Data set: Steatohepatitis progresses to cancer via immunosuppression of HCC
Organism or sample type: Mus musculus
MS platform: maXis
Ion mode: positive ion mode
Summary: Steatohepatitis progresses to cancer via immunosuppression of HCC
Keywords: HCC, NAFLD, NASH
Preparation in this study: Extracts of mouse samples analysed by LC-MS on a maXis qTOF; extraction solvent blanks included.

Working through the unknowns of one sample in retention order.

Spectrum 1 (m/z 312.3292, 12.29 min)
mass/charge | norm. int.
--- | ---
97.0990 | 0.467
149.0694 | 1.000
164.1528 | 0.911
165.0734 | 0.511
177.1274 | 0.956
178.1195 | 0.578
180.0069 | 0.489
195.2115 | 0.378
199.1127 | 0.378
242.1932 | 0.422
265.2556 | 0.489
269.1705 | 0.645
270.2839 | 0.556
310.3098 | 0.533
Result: Tentative composition C20H42NO+. This scan alone may not settle the call.

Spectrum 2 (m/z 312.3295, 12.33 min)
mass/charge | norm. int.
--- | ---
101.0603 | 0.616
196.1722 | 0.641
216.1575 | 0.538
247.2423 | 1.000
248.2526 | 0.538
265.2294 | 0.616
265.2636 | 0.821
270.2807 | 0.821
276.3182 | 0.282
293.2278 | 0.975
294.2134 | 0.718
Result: Tentative composition C20H42NO+. This scan alone may not settle the call.

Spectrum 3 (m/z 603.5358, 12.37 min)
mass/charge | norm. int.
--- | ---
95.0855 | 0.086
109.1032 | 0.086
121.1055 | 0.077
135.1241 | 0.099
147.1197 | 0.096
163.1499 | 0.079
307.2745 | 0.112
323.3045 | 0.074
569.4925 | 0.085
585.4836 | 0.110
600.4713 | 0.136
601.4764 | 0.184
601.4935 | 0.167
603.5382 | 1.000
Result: By mass alone: 163.1499 C12H19+, 109.1032 C8H13+.

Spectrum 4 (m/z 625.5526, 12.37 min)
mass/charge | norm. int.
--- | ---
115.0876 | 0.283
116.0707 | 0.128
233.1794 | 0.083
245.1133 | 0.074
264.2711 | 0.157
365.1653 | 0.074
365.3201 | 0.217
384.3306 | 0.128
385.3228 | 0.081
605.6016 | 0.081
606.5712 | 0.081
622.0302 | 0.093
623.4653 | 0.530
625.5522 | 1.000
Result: The ion is C37H73N2O5+. This scan alone may not settle the call.

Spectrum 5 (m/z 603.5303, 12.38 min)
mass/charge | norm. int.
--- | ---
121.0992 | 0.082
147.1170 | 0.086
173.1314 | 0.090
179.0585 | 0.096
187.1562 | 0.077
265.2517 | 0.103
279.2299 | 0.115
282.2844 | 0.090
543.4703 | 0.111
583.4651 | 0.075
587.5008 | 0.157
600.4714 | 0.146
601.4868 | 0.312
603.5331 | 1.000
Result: No annotation.

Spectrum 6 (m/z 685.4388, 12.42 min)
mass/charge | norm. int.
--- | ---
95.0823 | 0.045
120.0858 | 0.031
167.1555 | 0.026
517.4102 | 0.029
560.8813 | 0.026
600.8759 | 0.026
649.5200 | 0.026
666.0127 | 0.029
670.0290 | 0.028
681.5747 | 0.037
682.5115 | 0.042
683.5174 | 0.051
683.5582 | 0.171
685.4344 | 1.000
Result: Tentative composition C42H63NaO4P+. This ion alone may not settle the call.

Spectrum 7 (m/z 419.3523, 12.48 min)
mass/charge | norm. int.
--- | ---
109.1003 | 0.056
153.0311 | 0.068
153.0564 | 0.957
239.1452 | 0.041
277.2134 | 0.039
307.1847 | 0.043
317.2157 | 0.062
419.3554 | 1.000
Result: Ion C27H47O3+, likely [M+H]+ of C27H46O3; structure open. This scan alone may not settle the call.
Peak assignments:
- m/z 109.1003 C8H13+
- m/z 153.0564 C8H9O3+
- m/z 419.3554 C27H47O3+ precursor
Candidates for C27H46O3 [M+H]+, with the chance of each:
- CCCCCCCCCCCCCCCCCCCCC1=CC(=O)C=C(OC)C1=O (in silico) 7%
- COc1c(O)cc(O)cc1CCC(C)CCCC(C)CCCC(C)CCC=C(C)C 3%
- something else 90%

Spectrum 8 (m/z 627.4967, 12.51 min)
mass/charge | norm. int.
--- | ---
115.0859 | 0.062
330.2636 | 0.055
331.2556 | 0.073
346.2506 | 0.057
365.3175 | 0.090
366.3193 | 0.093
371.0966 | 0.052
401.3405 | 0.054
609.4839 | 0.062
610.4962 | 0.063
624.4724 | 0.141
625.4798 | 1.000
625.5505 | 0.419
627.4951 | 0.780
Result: Tentative composition C40H65O5+. What was isolated is the M+2 isotope of that ion.

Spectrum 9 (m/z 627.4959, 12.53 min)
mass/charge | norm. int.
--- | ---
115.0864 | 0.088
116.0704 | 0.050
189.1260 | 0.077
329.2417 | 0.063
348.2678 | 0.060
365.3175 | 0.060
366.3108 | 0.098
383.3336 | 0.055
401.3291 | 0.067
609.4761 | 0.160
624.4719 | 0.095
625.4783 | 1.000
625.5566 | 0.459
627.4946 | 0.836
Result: Tentative composition C40H65O5+. What was isolated is the M+2 isotope of that ion.

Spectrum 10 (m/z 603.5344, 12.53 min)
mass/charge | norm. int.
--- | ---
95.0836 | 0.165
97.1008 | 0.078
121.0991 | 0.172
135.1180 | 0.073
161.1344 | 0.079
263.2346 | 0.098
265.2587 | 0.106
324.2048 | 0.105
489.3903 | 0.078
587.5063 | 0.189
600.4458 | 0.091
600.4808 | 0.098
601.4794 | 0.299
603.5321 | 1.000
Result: By mass alone: 135.1180 C10H15+, 97.1008 C7H13+.

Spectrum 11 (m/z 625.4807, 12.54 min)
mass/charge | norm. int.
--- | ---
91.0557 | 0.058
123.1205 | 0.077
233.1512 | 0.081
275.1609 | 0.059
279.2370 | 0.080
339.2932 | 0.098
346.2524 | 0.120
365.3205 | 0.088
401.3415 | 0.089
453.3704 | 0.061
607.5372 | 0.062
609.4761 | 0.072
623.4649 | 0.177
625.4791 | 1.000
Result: Tentative composition C40H65O5+. This scan alone may not settle the call.

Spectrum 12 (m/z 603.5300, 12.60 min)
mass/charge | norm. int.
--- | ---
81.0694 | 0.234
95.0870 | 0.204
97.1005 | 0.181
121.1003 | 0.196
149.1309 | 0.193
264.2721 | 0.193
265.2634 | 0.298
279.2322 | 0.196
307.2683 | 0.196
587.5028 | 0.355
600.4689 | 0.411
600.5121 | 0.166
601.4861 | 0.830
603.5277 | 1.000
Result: By mass alone: 97.1005 C7H13+, 95.0870 C7H11+.

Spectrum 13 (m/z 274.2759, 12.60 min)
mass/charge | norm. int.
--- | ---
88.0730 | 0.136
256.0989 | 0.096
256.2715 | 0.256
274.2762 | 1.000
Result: Tentative composition C16H36NO2+.

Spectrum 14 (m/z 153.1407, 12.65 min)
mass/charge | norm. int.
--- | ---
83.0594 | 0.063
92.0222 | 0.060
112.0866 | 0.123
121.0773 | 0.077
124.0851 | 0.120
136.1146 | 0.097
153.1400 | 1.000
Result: Tentative composition C9H17N2+. This scan alone may not settle the call.

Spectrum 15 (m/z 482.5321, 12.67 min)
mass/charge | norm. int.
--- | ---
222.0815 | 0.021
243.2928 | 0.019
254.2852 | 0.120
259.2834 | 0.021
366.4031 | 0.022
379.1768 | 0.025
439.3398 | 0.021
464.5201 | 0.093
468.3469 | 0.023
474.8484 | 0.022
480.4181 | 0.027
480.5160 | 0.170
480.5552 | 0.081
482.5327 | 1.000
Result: Ranked ion formulas (unconfirmed): C32H68NO+ 0.51. If right, neutral C32H67NO, [M+H]+. If C32H68NO+: peaks explained: 464.5201 C32H66N+, 254.2852 C17H36N+. Precursor loses H2O to 464.5201.
